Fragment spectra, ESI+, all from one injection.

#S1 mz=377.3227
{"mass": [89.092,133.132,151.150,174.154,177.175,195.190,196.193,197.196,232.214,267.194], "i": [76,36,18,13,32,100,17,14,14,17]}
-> Ion formula probably C21H45O5+. This scan alone may not settle the call. Retention time: 7.0 min.

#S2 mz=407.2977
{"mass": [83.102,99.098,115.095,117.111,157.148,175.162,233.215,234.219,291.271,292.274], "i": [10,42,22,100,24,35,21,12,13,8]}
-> Ion formula probably C21H43O7+. This scan alone may not settle the call. Much of the strong signal is not assigned to this ion. Retention time: 7.1 min.

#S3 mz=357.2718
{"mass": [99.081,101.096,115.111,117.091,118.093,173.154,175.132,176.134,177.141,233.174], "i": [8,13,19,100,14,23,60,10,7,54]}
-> Tentative formulas, best first: C19H37N2O4+ (score 0.10, explains 68%). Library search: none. Retention time: 7.1 min.

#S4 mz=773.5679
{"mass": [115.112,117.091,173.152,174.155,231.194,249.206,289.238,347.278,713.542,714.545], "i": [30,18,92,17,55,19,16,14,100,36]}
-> Mass differences fit C2H4O2 to 713.542. No formula scored well. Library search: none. Retention time: 7.1 min.

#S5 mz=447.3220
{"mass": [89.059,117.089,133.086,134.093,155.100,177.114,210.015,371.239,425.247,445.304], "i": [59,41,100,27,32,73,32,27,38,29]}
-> Small ions: 89.059 C4H9O2+. No formula scored well. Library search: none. Retention time: 7.2 min.

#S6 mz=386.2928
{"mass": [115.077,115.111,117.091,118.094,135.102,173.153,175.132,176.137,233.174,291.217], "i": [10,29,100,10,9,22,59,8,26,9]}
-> Tentative formulas, best first: C21H40NO5+ (score 0.46, explains 80%). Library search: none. Retention time: 7.3 min.

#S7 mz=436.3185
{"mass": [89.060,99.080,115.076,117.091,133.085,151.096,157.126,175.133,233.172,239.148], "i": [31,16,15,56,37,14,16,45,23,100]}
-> Small ions: 89.060 C4H9O2+. No formula scored well. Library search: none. Retention time: 7.3 min.

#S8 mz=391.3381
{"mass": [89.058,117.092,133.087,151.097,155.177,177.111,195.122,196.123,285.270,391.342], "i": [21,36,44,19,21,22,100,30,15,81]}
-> Likely formula C22H46O5 ([M+H]+, ion C22H47O5+). This scan alone may not settle the call. Confidence 0.81. Retention time: 7.3 min.
Peak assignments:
- 117.092 = C6H13O2+
- 151.097 = C6H15O4+
- 195.122 = C8H19O5+
- 391.342 = precursor
Ranked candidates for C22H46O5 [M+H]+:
- 2-[2-[2-(2-tetradecoxyethoxy)ethoxy]ethoxy]ethanol, CCCCCCCCCCCCCCOCCOCCOCCOCCO (0.31)
- 2-[2-[2-(2-tetradecan-6-yloxyethoxy)ethoxy]ethoxy]ethanol, CCCCCCCCC(CCCCC)OCCOCCOCCOCCO (0.04)
- 1-[2-[2-[2-(2-heptoxyethoxy)ethoxy]ethoxy]ethoxy]heptane, CCCCCCCOCCOCCOCCOCCOCCCCCCC (0.04)
- 1-[2-[2-[2-(2-hexoxyethoxy)ethoxy]ethoxy]ethoxy]octane, CCCCCCCCOCCOCCOCCOCCOCCCCCC (0.04)
- 2-[2-[2-(2-tetradecan-7-yloxyethoxy)ethoxy]ethoxy]ethanol, CCCCCCCC(CCCCCC)OCCOCCOCCOCCO (0.04)
- something else (0.53)

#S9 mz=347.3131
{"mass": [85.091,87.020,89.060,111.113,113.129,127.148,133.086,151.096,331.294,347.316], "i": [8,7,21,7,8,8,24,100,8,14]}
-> Tentatively 2-[2-(2-tetradecoxyethoxy)ethoxy]ethanol, CCCCCCCCCCCCCCOCCOCCOCCO or a related isomer (C20H42O4, [M+H]+). Likely class: Organooxygen compounds. This scan alone may not settle the call. Confidence 0.58. Retention time: 7.4 min.
Peak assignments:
- 127.148 = C9H19+
- 151.096 = C6H15O4+
- 347.316 = precursor
Ranked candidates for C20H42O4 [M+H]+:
- 2-[2-(2-tetradecoxyethoxy)ethoxy]ethanol, CCCCCCCCCCCCCCOCCOCCOCCO (0.58)
- something else (0.42)

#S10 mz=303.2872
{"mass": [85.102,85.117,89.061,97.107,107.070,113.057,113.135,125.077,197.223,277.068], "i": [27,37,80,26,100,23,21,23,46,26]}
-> Ion formula C18H39O3+; adduct and structure open. This scan alone may not settle the call. Much of the strong signal is not assigned to this ion. Retention time: 7.4 min.

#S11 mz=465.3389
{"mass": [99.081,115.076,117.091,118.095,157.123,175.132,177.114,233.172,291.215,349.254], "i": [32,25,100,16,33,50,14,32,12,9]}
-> Likely formula C24H48O8 ([M+H]+, ion C24H49O8+). Confidence 0.73. Retention time: 7.4 min.
Peak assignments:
- 99.081 = C6H11O+
- 115.076 = C6H11O2+
- 117.091 = C6H13O2+
- 157.123 = C9H17O2+
- 175.132 = C9H19O3+
- 177.114 = C8H17O4+
- 291.215 = C15H31O5+
Ranked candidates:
- PPG (8), CC(O)COC(C)COC(C)COC(C)COC(C)COC(C)COC(C)COC(C)CO as [M+H-H2O]+ (0.16)
- 1,5,9,13,17,21,25,29-octaoxacyclodotriacontane, C1COCCCOCCCOCCCOCCCOCCCOCCCOCCCOC1 as [M+H]+ (0.04)
- something else (0.80)

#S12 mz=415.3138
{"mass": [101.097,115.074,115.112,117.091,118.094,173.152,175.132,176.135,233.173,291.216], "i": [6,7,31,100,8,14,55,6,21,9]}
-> Tentative formulas, best first: C22H43N2O5+ (score 0.16, explains 75%). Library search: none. Retention time: 7.5 min.

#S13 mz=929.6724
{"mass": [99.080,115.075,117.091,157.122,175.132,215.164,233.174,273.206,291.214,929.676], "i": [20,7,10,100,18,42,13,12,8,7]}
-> Ion formula probably C48H97O16+. Confidence 0.82. Retention time: 7.5 min.
Peak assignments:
- 99.080 = C6H11O+
- 115.075 = C6H11O2+
- 117.091 = C6H13O2+
- 157.122 = C9H17O2+
- 175.132 = C9H19O3+
- 215.164 = C12H23O3+
- 233.174 = C12H25O4+
- 273.206 = C15H29O4+
- 291.214 = C15H31O5+
- 929.676 = precursor

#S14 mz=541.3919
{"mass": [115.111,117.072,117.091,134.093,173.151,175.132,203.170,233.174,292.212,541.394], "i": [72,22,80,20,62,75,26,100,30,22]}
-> Likely PPG (9), CC(O)COC(C)COC(C)COC(C)COC(C)COC(C)COC(C)COC(C)COC(C)CO (C27H56O10, [M+H]+). Likely class: Organooxygen compounds. Confidence 0.83. Retention time: 7.6 min.
Peak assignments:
- 115.111 = C7H15O+
- 117.091 = C6H13O2+
- 175.132 = C9H19O3+
- 233.174 = C12H25O4+
- 541.394 = precursor
Ranked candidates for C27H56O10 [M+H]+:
- PPG (9), CC(O)COC(C)COC(C)COC(C)COC(C)COC(C)COC(C)COC(C)COC(C)CO (0.83)
- something else (0.17)

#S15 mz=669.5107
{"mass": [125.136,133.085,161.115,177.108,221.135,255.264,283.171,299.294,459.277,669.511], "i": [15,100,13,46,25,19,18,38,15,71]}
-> Likely formula C35H72O11 ([M+H]+, ion C35H73O11+). This scan alone may not settle the call. Confidence 0.70. Retention time: 7.6 min.
Peak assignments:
- 133.085 = C6H13O3+
- 283.171 = C19H23O2+
- 299.294 = C19H39O2+
- 459.277 = C20H43O11+
- 669.511 = precursor
Ranked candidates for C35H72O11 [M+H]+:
- CCCCCCCCCCCCCCCOCCOCCOCCOCCOCCOCCOCCOCCOCCOCCO (0.24)
- CCCCCCCCCCCCCOCCOCC(CC)OCCOCCOCCOCCOCCOCCOCCOCCO (0.03)
- something else (0.73)

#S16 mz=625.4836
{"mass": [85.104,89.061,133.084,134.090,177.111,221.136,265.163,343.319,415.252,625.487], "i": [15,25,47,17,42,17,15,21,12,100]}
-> Ion formula probably C33H69O10+. This ion alone may not settle the call. Confidence 0.82. Retention time: 7.6 min.
Peak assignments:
- 89.061 = C4H9O2+
- 177.111 = C8H17O4+
- 221.136 = C10H21O5+
- 265.163 = C12H25O6+
- 343.319 = C21H43O3+
- 415.252 = C18H39O10+
- 625.487 = precursor

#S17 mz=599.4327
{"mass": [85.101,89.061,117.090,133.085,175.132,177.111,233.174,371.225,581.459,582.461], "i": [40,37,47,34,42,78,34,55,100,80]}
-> Ion formula probably C30H63O11+. This scan alone may not settle the call. Retention time: 7.6 min.

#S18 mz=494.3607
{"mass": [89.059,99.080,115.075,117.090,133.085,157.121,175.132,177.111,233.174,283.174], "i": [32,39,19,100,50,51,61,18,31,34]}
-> Small ions: 89.059 C4H9O2+. No formula scored well. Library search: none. Retention time: 7.6 min.

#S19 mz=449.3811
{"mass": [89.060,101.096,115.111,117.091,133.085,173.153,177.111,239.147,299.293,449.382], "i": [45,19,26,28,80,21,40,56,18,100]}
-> Tentatively CCCCCCCCCCCCCCCOCCOCCOCCOCCOCCO or a related isomer (C25H52O6, [M+H]+). Likely class: Organooxygen compounds. Confidence 0.51. Retention time: 7.7 min.
Peak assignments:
- 101.096 = C6H13O+
- 115.111 = C7H15O+
- 117.091 = C6H13O2+
- 173.153 = C10H21O2+
- 239.147 = C10H23O6+
- 299.293 = C19H39O2+
- 449.382 = precursor
Ranked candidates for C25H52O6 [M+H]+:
- CCCCCCCCCCCCCCCOCCOCCOCCOCCOCCO (0.51)
- something else (0.49)

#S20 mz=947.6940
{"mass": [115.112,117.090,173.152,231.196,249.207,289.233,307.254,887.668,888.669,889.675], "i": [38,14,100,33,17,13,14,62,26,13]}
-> Mass differences fit C2H4O2 to 887.668. No formula scored well. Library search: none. Retention time: 7.8 min.

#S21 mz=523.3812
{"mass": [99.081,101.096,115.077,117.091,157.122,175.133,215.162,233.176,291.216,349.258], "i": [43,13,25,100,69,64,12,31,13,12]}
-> Likely formula C27H54O9 ([M+H]+, ion C27H55O9+). Confidence 0.87. Retention time: 7.8 min.
Peak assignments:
- 99.081 = C6H11O+
- 101.096 = C6H13O+
- 115.077 = C6H11O2+
- 117.091 = C6H13O2+
- 157.122 = C9H17O2+
- 175.133 = C9H19O3+
- 215.162 = C12H23O3+
- 233.176 = C12H25O4+
- 291.216 = C15H31O5+
- 349.258 = C18H37O6+

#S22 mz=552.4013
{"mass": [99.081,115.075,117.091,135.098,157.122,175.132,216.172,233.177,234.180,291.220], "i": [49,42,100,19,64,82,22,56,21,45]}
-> Tentative formulas, best first: C30H54N3O6+ (score 0.13, explains 82%). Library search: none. Retention time: 8.0 min.

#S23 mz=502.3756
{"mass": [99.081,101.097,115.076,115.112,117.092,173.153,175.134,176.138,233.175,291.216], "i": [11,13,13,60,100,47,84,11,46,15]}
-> Tentative formulas, best first: C27H52NO7+ (score 0.37, explains 86%). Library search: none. Retention time: 8.0 min.

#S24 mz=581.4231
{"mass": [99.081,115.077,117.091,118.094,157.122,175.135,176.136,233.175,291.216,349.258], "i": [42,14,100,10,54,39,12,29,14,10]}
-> Likely formula C30H60O10 ([M+H]+, ion C30H61O10+). Confidence 0.88. Retention time: 8.2 min.
Peak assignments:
- 99.081 = C6H11O+
- 115.077 = C6H11O2+
- 117.091 = C6H13O2+
- 157.122 = C9H17O2+
- 175.135 = C9H19O3+
- 233.175 = C12H25O4+
- 291.216 = C15H31O5+
- 349.258 = C18H37O6+
Ranked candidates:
- PPG (10), CC(O)COC(C)COC(C)COC(C)COC(C)COC(C)COC(C)COC(C)COC(C)COC(C)CO as [M+H-H2O]+ (0.08)
- 1,5,9,13,17,21,25,29,33,37-decaoxacyclotetracontane, C1COCCCOCCCOCCCOCCCOCCCOCCCOCCCOCCCOCCCOC1 as [M+H]+ (0.03)
- something else (0.89)

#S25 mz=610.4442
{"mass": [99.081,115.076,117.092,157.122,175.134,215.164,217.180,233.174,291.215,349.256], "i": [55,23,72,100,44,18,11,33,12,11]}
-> Tentative formulas, best first: C31H65NO8P+ (score 0.58, explains 87%). Top candidate: [M+H]+ of C31H64NO8P. Assuming C31H65NO8P+: peaks explained: 291.215 C15H31O5+, 233.174 C12H25O4+, 217.180 C12H25O3+, 215.164 C12H23O3+, 175.134 C9H19O3+, 157.122 C9H17O2+, 117.092 C6H13O2+, 115.076 C6H11O2+, 99.081 C6H11O+. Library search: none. Retention time: 8.4 min.

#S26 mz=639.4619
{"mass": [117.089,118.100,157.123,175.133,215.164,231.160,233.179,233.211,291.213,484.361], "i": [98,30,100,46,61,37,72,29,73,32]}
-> Ion formula probably C33H67O11+. This scan alone may not settle the call. Retention time: 8.6 min.

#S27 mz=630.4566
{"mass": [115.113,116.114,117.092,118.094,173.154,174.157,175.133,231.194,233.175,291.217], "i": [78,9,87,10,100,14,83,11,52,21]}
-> Tentative formulas, best first: C34H64NO9+ (score 0.25, explains 83%). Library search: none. Retention time: 8.8 min.

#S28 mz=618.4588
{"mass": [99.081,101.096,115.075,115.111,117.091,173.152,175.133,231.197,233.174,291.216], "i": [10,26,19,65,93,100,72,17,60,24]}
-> Tentative formulas, best first: C33H64NO9+ (score 0.19, explains 94%). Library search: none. Retention time: 8.8 min.

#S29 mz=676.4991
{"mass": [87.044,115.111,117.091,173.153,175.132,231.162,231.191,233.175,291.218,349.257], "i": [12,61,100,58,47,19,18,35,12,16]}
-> Small ions: 87.044 C4H7O2+. No formula scored well. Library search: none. Retention time: 9.1 min.

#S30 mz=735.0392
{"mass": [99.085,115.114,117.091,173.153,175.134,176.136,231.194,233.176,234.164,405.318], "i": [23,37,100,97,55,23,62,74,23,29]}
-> Small ions: 115.114 C7H15O+. No formula scored well. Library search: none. Retention time: 9.4 min.

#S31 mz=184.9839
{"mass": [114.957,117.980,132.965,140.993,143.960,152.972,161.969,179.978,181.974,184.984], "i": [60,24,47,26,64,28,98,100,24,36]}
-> Reads as inorganic or metal-containing ion. This scan alone may not settle the call. Confidence 0.78. Retention time: 10.0 min.

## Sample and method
Organism: Homo sapiens
Acquired on: maXis
Study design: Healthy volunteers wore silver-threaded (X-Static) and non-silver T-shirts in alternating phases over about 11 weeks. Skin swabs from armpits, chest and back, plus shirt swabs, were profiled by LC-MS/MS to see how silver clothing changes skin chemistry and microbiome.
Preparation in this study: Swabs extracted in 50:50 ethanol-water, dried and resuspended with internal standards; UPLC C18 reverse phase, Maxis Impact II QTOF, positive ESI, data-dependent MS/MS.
Clinical group: healthy
Material: skin swab, armpit
Method: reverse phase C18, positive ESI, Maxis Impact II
Time: Week 3
Study: Lululemon clothes study
Repository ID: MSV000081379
